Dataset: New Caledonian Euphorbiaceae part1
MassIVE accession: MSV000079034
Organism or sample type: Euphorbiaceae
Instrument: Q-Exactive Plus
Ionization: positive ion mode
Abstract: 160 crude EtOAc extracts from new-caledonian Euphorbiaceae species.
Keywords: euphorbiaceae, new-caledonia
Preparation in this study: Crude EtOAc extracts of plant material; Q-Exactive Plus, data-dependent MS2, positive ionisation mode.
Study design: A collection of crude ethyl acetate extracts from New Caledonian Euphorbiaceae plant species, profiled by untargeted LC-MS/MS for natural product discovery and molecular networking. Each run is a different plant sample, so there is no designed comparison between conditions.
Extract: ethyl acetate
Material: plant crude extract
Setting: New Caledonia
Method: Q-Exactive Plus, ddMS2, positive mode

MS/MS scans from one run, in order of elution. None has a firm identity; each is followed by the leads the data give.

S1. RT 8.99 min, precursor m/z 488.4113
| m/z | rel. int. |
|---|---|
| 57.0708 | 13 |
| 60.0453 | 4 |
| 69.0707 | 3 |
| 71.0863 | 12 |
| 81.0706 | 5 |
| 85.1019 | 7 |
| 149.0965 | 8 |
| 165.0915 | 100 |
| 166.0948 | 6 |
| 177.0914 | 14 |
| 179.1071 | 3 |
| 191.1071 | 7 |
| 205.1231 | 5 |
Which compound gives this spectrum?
Low-mass fragments fit 85.1019 C6H13+, 71.0863 C5H11+, 57.0708 C4H9+.

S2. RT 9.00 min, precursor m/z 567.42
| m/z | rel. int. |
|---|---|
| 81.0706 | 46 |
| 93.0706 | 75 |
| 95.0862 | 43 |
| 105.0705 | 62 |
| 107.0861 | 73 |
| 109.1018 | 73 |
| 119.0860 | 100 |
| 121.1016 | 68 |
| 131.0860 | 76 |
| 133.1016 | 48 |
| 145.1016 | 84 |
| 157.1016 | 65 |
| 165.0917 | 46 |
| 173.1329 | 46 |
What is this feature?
Low-mass fragments fit 119.0860 C9H11+, 109.1018 C8H13+, 107.0861 C8H11+, 105.0705 C8H9+, 95.0862 C7H11+, 93.0706 C7H9+, 81.0706 C6H9+.

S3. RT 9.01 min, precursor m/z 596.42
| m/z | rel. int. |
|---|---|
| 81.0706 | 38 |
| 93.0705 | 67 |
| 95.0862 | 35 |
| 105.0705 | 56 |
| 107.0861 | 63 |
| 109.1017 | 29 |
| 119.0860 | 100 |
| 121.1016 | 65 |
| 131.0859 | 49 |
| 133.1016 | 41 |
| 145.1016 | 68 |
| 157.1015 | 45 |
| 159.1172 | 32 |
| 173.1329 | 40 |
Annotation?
Low-mass fragments fit 109.1017 C8H13+, 107.0861 C8H11+, 105.0705 C8H9+, 95.0862 C7H11+, 93.0705 C7H9+, 81.0706 C6H9+.

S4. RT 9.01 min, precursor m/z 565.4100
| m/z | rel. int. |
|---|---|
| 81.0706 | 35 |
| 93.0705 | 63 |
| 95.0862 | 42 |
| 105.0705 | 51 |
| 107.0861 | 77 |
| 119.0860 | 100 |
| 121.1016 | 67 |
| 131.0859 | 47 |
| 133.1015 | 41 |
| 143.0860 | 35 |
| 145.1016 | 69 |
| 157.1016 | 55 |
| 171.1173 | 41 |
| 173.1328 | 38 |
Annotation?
Low-mass fragments fit 107.0861 C8H11+, 105.0705 C8H9+, 95.0862 C7H11+, 93.0705 C7H9+, 81.0706 C6H9+.

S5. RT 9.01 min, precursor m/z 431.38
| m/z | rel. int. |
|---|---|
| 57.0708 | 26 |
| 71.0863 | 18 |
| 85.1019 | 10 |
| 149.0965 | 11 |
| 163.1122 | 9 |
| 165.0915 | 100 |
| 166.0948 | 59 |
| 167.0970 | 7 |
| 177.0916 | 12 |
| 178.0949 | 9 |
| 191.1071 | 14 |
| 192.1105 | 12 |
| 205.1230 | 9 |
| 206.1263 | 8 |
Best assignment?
Low-mass fragments fit 85.1019 C6H13+, 71.0863 C5H11+, 57.0708 C4H9+.

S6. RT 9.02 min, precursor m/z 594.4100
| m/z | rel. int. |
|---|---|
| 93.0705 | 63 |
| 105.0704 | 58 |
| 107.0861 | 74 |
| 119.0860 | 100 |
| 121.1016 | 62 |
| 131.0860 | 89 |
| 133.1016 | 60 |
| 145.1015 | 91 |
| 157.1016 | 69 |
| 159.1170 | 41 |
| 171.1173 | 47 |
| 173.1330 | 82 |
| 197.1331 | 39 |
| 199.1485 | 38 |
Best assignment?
Low-mass fragments fit 107.0861 C8H11+, 105.0704 C8H9+, 93.0705 C7H9+.

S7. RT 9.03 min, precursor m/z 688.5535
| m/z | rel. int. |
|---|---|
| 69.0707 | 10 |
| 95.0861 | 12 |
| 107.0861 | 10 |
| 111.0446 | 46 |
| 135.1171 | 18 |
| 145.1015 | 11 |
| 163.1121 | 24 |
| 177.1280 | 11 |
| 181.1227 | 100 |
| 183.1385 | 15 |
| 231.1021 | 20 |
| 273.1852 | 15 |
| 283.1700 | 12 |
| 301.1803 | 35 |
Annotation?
Low-mass fragments fit 107.0861 C8H11+, 95.0861 C7H11+, 69.0707 C5H9+.

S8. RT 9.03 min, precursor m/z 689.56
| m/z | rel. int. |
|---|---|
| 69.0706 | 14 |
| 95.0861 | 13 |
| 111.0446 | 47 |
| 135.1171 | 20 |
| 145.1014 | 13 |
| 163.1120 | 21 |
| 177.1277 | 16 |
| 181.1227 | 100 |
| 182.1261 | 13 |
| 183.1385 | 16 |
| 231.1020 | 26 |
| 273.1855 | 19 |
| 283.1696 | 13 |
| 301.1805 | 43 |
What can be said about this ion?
Low-mass fragments fit 95.0861 C7H11+, 69.0706 C5H9+.

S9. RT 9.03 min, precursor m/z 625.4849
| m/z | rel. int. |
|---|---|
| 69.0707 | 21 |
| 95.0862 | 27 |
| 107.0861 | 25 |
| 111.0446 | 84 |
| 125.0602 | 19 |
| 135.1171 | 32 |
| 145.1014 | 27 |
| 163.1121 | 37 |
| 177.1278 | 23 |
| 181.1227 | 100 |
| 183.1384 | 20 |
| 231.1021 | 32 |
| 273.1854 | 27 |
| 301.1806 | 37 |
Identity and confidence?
Low-mass fragments fit 107.0861 C8H11+, 95.0862 C7H11+, 69.0707 C5H9+.

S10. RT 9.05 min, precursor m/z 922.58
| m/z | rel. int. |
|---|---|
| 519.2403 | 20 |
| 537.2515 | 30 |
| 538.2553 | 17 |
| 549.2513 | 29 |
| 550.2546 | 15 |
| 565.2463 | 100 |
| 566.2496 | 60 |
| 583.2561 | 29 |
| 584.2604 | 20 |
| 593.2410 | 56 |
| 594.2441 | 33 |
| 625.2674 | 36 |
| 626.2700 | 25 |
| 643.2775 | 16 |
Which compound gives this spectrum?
Tentative composition C55H77N4O8+. What was isolated is the M+1 isotope of that ion.

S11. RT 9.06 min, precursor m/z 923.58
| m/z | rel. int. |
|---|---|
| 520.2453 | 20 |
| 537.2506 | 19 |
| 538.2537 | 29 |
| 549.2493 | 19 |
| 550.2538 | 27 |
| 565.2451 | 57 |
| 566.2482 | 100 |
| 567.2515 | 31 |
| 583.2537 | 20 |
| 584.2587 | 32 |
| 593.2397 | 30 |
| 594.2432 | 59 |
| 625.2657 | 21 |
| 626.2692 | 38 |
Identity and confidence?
Tentative composition C55H77N4O8+. What was isolated is the M+2 isotope of that ion.

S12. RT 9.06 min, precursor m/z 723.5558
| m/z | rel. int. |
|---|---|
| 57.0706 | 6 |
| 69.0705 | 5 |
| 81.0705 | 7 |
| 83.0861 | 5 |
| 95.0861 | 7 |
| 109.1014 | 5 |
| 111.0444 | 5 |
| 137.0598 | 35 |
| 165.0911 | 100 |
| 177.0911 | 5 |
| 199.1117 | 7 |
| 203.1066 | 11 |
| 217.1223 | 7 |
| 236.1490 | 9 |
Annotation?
Low-mass fragments fit 95.0861 C7H11+, 83.0861 C6H11+, 81.0705 C6H9+, 69.0705 C5H9+, 57.0706 C4H9+.

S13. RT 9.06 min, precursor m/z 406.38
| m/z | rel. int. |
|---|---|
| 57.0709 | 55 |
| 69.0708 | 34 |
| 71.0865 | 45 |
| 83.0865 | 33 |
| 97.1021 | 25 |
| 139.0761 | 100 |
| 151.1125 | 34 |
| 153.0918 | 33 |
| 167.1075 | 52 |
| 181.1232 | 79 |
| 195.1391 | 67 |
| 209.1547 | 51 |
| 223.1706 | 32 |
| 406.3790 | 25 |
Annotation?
Low-mass fragments fit 97.1021 C7H13+, 83.0865 C6H11+, 71.0865 C5H11+, 69.0708 C5H9+, 57.0709 C4H9+.

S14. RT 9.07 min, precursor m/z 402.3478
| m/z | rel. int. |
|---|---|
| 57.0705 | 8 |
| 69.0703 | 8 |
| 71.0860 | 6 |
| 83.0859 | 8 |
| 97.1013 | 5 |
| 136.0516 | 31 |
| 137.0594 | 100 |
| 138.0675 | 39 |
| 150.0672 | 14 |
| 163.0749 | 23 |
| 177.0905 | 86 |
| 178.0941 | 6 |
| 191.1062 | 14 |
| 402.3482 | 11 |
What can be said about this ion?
Low-mass fragments fit 97.1013 C7H13+, 83.0859 C6H11+, 71.0860 C5H11+, 69.0703 C5H9+, 57.0705 C4H9+.

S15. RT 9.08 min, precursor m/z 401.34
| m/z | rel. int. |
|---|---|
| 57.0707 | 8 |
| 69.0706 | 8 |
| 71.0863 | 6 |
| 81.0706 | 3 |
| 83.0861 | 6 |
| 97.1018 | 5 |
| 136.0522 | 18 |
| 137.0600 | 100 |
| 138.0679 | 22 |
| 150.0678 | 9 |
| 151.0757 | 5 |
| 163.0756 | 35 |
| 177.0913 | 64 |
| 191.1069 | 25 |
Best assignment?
Low-mass fragments fit 83.0861 C6H11+, 71.0863 C5H11+, 69.0706 C5H9+, 57.0707 C4H9+.

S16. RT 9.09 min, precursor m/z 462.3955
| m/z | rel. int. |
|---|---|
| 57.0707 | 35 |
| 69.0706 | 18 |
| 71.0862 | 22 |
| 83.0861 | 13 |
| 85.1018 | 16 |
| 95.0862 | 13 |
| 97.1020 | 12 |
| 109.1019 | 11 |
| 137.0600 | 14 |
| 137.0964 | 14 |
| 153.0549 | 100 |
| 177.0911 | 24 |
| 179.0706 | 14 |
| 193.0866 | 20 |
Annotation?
Low-mass fragments fit 109.1019 C8H13+, 97.1020 C7H13+, 95.0862 C7H11+, 85.1018 C6H13+, 83.0861 C6H11+, 71.0862 C5H11+, 69.0706 C5H9+, 57.0707 C4H9+.

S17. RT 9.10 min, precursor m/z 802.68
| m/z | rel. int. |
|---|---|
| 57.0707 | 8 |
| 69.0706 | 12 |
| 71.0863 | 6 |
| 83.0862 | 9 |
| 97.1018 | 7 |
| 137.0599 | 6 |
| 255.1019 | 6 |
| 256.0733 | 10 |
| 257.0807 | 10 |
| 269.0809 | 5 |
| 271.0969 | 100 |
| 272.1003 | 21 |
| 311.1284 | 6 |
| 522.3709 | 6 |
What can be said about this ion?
Low-mass fragments fit 97.1018 C7H13+, 83.0862 C6H11+, 71.0863 C5H11+, 69.0706 C5H9+, 57.0707 C4H9+.

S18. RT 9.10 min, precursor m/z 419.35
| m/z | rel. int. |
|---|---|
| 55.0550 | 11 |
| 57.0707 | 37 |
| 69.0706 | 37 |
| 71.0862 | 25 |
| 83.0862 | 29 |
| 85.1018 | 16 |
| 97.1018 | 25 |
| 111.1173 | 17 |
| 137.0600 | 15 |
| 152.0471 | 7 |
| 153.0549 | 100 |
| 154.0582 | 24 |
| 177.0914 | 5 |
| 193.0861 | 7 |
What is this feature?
Low-mass fragments fit 111.1173 C8H15+, 97.1018 C7H13+, 85.1018 C6H13+, 83.0862 C6H11+, 71.0862 C5H11+, 69.0706 C5H9+, 57.0707 C4H9+, 55.0550 C4H7+.

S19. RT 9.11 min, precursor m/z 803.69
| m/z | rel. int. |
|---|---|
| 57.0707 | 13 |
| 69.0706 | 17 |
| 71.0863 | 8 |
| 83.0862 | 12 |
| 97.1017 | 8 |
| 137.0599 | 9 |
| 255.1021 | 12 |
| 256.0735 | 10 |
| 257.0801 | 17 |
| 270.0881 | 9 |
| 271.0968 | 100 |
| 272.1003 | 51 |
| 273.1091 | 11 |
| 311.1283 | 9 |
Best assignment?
Low-mass fragments fit 97.1017 C7H13+, 83.0862 C6H11+, 71.0863 C5H11+, 69.0706 C5H9+, 57.0707 C4H9+.

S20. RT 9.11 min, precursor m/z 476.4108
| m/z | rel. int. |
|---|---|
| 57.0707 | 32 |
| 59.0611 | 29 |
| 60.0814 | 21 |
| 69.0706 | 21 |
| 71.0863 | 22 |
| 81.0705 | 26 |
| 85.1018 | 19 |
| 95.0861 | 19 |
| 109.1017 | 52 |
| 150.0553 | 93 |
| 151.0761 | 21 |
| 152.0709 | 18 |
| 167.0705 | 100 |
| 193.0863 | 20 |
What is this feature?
Low-mass fragments fit 109.1017 C8H13+, 95.0861 C7H11+, 85.1018 C6H13+, 81.0705 C6H9+, 71.0863 C5H11+, 69.0706 C5H9+, 60.0814 C3H10N+, 59.0611 C2H7N2+, 57.0707 C4H9+.

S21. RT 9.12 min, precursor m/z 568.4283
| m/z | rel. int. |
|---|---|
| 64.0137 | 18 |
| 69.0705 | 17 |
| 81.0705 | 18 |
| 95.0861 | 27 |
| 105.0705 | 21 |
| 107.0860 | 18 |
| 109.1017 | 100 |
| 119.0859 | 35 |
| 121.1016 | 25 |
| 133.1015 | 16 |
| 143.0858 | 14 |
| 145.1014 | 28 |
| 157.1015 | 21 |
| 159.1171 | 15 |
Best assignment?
Low-mass fragments fit 109.1017 C8H13+, 105.0705 C8H9+, 95.0861 C7H11+, 81.0705 C6H9+, 69.0705 C5H9+.

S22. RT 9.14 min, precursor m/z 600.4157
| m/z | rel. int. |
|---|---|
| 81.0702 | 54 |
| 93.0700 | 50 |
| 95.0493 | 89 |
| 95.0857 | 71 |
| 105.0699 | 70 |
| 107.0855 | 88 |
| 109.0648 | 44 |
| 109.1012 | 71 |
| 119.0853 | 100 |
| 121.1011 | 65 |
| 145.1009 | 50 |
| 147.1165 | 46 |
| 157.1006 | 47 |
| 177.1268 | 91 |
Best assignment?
No confident match or formula.

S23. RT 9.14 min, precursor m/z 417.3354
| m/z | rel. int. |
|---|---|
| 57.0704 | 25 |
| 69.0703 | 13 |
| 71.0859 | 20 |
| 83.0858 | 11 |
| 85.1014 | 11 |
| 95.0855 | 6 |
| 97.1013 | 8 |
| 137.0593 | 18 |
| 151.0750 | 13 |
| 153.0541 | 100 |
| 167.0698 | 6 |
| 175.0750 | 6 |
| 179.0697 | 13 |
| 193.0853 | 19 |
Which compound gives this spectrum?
Low-mass fragments fit 97.1013 C7H13+, 85.1014 C6H13+, 83.0858 C6H11+, 71.0859 C5H11+, 69.0703 C5H9+, 57.0704 C4H9+.

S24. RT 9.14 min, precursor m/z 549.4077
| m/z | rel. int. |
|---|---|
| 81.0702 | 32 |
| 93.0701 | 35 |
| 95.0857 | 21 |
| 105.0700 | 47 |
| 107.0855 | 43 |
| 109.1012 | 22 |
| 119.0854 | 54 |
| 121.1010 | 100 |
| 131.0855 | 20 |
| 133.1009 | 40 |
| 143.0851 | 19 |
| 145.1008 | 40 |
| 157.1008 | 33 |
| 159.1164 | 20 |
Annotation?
Not annotated.

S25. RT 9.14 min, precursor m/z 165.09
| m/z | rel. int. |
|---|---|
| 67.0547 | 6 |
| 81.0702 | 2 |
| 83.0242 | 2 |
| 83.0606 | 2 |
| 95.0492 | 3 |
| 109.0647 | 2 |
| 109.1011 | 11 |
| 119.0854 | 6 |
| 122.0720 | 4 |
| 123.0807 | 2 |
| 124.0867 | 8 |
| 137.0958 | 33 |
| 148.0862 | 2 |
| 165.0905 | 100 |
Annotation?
Low-mass fragments fit 67.0547 C5H7+.

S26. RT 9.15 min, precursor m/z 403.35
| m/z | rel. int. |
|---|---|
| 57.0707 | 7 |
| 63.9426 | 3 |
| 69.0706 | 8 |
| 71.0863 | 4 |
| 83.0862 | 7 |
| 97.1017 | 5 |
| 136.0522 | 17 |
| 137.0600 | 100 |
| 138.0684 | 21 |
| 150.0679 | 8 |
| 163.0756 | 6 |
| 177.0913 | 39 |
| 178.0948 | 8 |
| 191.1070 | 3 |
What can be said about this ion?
Low-mass fragments fit 83.0862 C6H11+, 69.0706 C5H9+, 57.0707 C4H9+.

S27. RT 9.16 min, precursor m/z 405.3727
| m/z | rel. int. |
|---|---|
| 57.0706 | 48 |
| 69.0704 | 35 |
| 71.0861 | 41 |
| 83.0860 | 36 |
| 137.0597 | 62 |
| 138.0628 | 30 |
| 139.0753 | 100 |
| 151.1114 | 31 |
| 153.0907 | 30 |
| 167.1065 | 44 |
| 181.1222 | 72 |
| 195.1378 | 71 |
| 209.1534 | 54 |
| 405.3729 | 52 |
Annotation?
Low-mass fragments fit 83.0860 C6H11+, 71.0861 C5H11+, 69.0704 C5H9+, 57.0706 C4H9+.

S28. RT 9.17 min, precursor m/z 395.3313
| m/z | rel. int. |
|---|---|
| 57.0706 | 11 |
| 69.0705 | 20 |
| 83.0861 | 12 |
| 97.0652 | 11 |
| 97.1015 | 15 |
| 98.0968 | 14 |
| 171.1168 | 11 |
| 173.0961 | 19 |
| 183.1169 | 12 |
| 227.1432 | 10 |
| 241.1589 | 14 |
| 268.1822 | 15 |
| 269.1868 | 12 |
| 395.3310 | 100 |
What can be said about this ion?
Low-mass fragments fit 98.0968 C6H12N+, 97.1015 C7H13+, 83.0861 C6H11+, 69.0705 C5H9+, 57.0706 C4H9+.

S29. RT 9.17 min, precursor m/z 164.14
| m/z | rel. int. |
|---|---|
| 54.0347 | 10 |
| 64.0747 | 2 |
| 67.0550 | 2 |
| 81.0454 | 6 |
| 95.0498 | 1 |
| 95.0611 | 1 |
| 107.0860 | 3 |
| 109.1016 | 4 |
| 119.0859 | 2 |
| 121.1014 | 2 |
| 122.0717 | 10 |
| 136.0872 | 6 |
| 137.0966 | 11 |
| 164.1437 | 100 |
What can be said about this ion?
Unknown.
